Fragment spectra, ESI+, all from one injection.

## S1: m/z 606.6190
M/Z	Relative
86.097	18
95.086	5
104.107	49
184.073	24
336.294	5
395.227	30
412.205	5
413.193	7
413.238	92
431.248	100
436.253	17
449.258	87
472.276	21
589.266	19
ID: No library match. No formula scored well. Small ions: 104.107 C5H14NO+, 95.086 C7H11+, 86.097 C5H12N+. Often a marker: 104.107 (choline); isomers are possible. RT = 5.5 min

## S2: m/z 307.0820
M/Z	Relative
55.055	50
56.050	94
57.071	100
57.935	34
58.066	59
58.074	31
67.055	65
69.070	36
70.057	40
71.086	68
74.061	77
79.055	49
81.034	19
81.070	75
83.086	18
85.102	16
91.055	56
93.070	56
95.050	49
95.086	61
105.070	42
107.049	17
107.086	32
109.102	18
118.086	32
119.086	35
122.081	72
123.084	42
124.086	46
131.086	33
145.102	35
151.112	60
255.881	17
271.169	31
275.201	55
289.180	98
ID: Best ion formula, uncertain: C15H15O7+. The call may need more than this one scan. RT = 5.5 min

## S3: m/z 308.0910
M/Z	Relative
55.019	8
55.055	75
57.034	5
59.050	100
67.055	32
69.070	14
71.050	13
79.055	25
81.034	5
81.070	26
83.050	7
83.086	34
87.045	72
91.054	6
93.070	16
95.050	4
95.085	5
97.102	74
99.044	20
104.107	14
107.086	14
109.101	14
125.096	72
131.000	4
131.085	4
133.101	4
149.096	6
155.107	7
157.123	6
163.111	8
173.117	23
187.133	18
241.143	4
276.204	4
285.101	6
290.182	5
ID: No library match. Formula candidates: C18H14NO4+ 0.55; C10H18N3O6S+ 0.16. Assuming C18H14NO4+: assigned ions: 99.044 C5H7O2+, 91.054 C7H7+, 87.045 C4H7O2+, 83.050 C5H7O+, 81.034 C5H5O+, 79.055 C6H7+, 71.050 C4H7O+, 67.055 C5H7+, 57.034 C3H5O+, 55.055 C4H7+, 55.019 C3H3O+. RT = 5.5 min

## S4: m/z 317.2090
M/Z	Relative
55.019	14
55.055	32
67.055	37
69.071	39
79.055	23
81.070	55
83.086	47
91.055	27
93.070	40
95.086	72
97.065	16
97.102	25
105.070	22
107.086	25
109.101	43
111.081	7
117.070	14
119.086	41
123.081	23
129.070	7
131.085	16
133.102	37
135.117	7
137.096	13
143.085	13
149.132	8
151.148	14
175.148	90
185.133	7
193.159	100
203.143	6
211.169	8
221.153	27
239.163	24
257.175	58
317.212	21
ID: Ion C20H29O3+, likely [M+H]+ of C20H28O3; structure open. This scan alone may not settle the call. (p = 0.76). RT = 5.6 min.
Annotated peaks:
317.212 = C20H29O3+ (precursor)
239.163 = C14H23O3+ (C6H6 lost)
221.153 = C14H21O2+ (C6H8O lost)
211.169 = C13H23O2+
203.143 = C14H19O+
193.159 = C13H21O+
185.133 = C14H17+
175.148 = C13H19+
151.148 = C11H19+
149.132 = C11H17+
143.085 = C11H11+
137.096 = C9H13O+
135.117 = C10H15+
133.102 = C10H13+
131.085 = C10H11+
129.070 = C10H9+
123.081 = C8H11O+
119.086 = C9H11+
117.070 = C9H9+
111.081 = C7H11O+
109.101 = C8H13+
107.086 = C8H11+
105.070 = C8H9+
97.102 = C7H13+
97.065 = C6H9O+
95.086 = C7H11+
93.070 = C7H9+
91.055 = C7H7+
83.086 = C6H11+
81.070 = C6H9+
79.055 = C6H7+
69.071 = C5H9+
67.055 = C5H7+
55.055 = C4H7+
55.019 = C3H3O+

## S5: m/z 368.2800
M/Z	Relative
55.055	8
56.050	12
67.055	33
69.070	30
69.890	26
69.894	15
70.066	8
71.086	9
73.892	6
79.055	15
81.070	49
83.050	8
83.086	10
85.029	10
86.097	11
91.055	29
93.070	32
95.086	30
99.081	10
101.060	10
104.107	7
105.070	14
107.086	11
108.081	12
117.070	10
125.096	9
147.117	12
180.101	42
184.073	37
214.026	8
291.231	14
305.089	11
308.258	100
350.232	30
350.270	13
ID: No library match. Formula candidates: C21H38NO4+ 0.89. Top candidate: [M+H]+ of C21H37NO4. Assuming C21H38NO4+: main product ions: 350.270 C21H36NO3+, 308.258 C19H34NO2+, 291.231 C19H31O2+, 180.101 C10H14NO2+, 147.117 C11H15+, 125.096 C8H13O+, 117.070 C9H9+, 108.081 C7H10N+, 107.086 C8H11+, 105.070 C8H9+, 104.107 C5H14NO+, 101.060 C5H9O2+, 99.081 C6H11O+, 95.086 C7H11+, 93.070 C7H9+, 91.055 C7H7+, 86.097 C5H12N+, 85.029 C4H5O2+, 83.086 C6H11+, 83.050 C5H7O+, 81.070 C6H9+, 79.055 C6H7+, 71.086 C5H11+, 70.066 C4H8N+, 69.070 C5H9+, 67.055 C5H7+, 56.050 C3H6N+, 55.055 C4H7+. Mass differences fit H2O to 350.270, C2H4O2 to 308.258. RT = 5.6 min

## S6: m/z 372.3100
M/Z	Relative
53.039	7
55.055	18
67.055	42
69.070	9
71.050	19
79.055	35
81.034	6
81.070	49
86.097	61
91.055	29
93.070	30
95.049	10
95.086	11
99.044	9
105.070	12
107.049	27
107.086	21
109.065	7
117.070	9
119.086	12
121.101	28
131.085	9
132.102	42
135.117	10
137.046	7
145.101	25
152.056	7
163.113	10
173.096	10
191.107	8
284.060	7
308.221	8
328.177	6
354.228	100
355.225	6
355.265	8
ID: Best ion formula, uncertain: C21H42NO4+. This scan alone may not settle the call. (p = 0.85). RT = 5.5 min.
Annotated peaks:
191.107 = C12H15O2+
173.096 = C12H13O+
163.113 = C11H15O+
145.101 = C11H13+
135.117 = C10H15+
132.102 = C6H14NO2+
131.085 = C10H11+
121.101 = C9H13+
119.086 = C9H11+
117.070 = C9H9+
109.065 = C7H9O+
107.086 = C8H11+
107.049 = C7H7O+
105.070 = C8H9+
99.044 = C5H7O2+
95.086 = C7H11+
95.049 = C6H7O+
93.070 = C7H9+
91.055 = C7H7+
86.097 = C5H12N+
81.070 = C6H9+
81.034 = C5H5O+
79.055 = C6H7+
71.050 = C4H7O+
69.070 = C5H9+
67.055 = C5H7+
55.055 = C4H7+
53.039 = C4H5+

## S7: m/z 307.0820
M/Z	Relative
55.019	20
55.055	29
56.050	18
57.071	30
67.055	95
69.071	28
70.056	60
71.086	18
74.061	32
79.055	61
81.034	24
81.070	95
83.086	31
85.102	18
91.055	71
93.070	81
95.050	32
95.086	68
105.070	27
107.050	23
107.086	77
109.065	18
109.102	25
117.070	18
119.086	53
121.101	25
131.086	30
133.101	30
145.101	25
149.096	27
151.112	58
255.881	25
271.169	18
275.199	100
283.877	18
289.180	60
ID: Best ion formula, uncertain: C15H15O7+. The call may need more than this one scan. (p = 0.57). RT = 5.6 min.
Annotated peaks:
145.101 = C11H13+
131.086 = C10H11+
119.086 = C9H11+
117.070 = C9H9+
109.065 = C7H9O+
107.086 = C8H11+
107.050 = C7H7O+
105.070 = C8H9+
95.086 = C7H11+
95.050 = C6H7O+
93.070 = C7H9+
91.055 = C7H7+
81.070 = C6H9+
81.034 = C5H5O+
79.055 = C6H7+
69.071 = C5H9+
67.055 = C5H7+
57.071 = C4H9+
55.055 = C4H7+
55.019 = C3H3O+

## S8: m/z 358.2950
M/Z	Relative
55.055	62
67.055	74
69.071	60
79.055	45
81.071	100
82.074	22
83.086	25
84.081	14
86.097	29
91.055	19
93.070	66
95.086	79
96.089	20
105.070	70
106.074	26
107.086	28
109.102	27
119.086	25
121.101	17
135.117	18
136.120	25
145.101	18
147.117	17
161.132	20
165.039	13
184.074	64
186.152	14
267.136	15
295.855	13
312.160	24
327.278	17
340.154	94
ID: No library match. No formula scored well. Small ions: 147.117 C11H15+, 135.117 C10H15+, 119.086 C9H11+, 109.102 C8H13+, 107.086 C8H11+, 105.070 C8H9+, 95.086 C7H11+, 93.070 C7H9+, 91.055 C7H7+, 86.097 C5H12N+, 84.081 C5H10N+, 83.086 C6H11+, 81.071 C6H9+, 79.055 C6H7+, 69.071 C5H9+, 67.055 C5H7+, 55.055 C4H7+. Often a marker: 91.055 (benzyl or tropylium); isomers are possible. RT = 5.6 min

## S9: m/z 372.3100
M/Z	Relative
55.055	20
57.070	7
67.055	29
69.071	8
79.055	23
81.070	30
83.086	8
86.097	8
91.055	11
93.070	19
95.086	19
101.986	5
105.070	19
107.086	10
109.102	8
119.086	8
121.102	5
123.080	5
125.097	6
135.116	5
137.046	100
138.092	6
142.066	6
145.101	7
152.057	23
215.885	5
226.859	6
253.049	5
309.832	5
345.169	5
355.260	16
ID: Ion formula C21H42NO4+; adduct and structure open. This scan alone may not settle the call. (p = 0.91). RT = 5.6 min.
Annotated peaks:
145.101 = C11H13+
138.092 = C8H12NO+
135.116 = C10H15+
125.097 = C8H13O+
123.080 = C8H11O+
121.102 = C9H13+
119.086 = C9H11+
109.102 = C8H13+
107.086 = C8H11+
105.070 = C8H9+
95.086 = C7H11+
93.070 = C7H9+
91.055 = C7H7+
86.097 = C5H12N+
83.086 = C6H11+
81.070 = C6H9+
79.055 = C6H7+
69.071 = C5H9+
67.055 = C5H7+
57.070 = C4H9+
55.055 = C4H7+

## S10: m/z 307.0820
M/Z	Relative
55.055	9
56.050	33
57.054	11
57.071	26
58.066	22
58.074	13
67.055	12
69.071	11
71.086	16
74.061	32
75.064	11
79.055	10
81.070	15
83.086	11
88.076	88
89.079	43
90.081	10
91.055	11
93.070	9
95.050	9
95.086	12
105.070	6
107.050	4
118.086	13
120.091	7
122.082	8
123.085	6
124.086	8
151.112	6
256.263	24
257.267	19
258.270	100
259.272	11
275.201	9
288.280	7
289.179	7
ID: Best ion formula, uncertain: C16H11N4O3+. The call may need more than this one scan. RT = 5.6 min

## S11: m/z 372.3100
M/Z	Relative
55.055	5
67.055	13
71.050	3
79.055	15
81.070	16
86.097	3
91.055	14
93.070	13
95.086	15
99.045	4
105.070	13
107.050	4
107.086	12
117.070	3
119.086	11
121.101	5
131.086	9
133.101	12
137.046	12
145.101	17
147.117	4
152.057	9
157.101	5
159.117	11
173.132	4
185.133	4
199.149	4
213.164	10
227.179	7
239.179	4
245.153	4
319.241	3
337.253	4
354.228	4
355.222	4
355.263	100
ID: Best ion formula, uncertain: C21H42NO4+. This scan alone may not settle the call. (p = 0.88). RT = 5.6 min.
Annotated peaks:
159.117 = C12H15+
157.101 = C12H13+
147.117 = C11H15+
145.101 = C11H13+
133.101 = C10H13+
131.086 = C10H11+
121.101 = C9H13+
119.086 = C9H11+
107.086 = C8H11+
105.070 = C8H9+
95.086 = C7H11+
93.070 = C7H9+
91.055 = C7H7+
81.070 = C6H9+
79.055 = C6H7+
67.055 = C5H7+
55.055 = C4H7+

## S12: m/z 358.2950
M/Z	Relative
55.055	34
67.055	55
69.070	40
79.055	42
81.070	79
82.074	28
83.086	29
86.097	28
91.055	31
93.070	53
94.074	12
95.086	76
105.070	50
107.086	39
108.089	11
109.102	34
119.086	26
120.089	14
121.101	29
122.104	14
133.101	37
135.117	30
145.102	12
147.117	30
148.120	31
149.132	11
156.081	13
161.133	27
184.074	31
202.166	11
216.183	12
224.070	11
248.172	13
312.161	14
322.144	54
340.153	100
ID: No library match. No formula scored well. Small ions: 145.102 C11H13+, 135.117 C10H15+, 121.101 C9H13+, 119.086 C9H11+, 109.102 C8H13+, 107.086 C8H11+, 105.070 C8H9+, 95.086 C7H11+, 93.070 C7H9+, 91.055 C7H7+, 86.097 C5H12N+, 83.086 C6H11+, 81.070 C6H9+, 79.055 C6H7+, 69.070 C5H9+, 67.055 C5H7+, 55.055 C4H7+. Often a marker: 91.055 (benzyl or tropylium); isomers are possible. RT = 5.6 min

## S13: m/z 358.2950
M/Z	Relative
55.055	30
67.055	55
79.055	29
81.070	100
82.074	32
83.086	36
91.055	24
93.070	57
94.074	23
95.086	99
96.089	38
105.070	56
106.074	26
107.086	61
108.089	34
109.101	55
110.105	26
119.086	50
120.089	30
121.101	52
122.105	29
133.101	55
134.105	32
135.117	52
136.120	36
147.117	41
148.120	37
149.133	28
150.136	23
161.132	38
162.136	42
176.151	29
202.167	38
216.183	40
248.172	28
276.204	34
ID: Best ion formula, uncertain: C20H40NO4+. This scan alone may not settle the call. (p = 0.75). RT = 5.5 min.
Annotated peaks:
161.132 = C12H17+
149.133 = C11H17+
147.117 = C11H15+
135.117 = C10H15+
133.101 = C10H13+
121.101 = C9H13+
119.086 = C9H11+
109.101 = C8H13+
107.086 = C8H11+
105.070 = C8H9+
95.086 = C7H11+
93.070 = C7H9+
91.055 = C7H7+
83.086 = C6H11+
81.070 = C6H9+
79.055 = C6H7+
67.055 = C5H7+
55.055 = C4H7+

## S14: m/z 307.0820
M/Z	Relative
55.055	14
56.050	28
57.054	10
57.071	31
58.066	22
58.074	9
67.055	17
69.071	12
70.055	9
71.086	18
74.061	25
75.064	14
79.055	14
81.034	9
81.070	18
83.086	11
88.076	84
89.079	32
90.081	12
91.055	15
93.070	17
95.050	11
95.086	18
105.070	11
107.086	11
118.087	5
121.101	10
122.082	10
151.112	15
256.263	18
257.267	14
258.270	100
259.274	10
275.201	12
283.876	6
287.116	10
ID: Best ion formula, uncertain: C16H11N4O3+. The call may need more than this one scan. RT = 5.6 min

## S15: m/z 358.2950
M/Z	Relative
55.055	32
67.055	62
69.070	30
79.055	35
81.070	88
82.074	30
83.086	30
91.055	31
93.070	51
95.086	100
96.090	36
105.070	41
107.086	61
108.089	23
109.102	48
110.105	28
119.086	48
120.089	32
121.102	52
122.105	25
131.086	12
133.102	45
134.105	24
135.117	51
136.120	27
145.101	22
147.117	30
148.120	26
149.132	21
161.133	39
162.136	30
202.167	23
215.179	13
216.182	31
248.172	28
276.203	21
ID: Best ion formula, uncertain: C20H40NO4+. This scan alone may not settle the call. (p = 0.75). RT = 5.6 min.
Annotated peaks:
161.133 = C12H17+
149.132 = C11H17+
147.117 = C11H15+
145.101 = C11H13+
135.117 = C10H15+
133.102 = C10H13+
131.086 = C10H11+
121.102 = C9H13+
119.086 = C9H11+
109.102 = C8H13+
107.086 = C8H11+
105.070 = C8H9+
95.086 = C7H11+
93.070 = C7H9+
91.055 = C7H7+
83.086 = C6H11+
81.070 = C6H9+
79.055 = C6H7+
69.070 = C5H9+
67.055 = C5H7+
55.055 = C4H7+

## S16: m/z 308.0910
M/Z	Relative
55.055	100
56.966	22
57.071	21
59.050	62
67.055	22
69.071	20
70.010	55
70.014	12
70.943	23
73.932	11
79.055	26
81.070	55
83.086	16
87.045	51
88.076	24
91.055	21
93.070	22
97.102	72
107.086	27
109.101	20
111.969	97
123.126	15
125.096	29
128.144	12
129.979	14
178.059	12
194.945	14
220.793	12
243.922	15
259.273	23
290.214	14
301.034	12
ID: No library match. No formula scored well. Small ions: 128.144 C8H18N+, 109.101 C8H13+, 107.086 C8H11+, 97.102 C7H13+, 93.070 C7H9+, 91.055 C7H7+, 88.076 C4H10NO+, 87.045 C4H7O2+, 83.086 C6H11+, 81.070 C6H9+, 79.055 C6H7+, 69.071 C5H9+, 67.055 C5H7+, 59.050 C3H7O+, 57.071 C4H9+, 55.055 C4H7+. Often a marker: 91.055 (benzyl or tropylium); isomers are possible. RT = 5.6 min

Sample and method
Sample origin: Papio
Mass spectrometer: Q Exactive
Preparation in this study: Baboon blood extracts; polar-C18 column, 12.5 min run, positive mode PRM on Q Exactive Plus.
Material: blood
Method: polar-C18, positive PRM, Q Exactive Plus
Dataset: Massive UTEP BB Pos PRM 04192019
Accession: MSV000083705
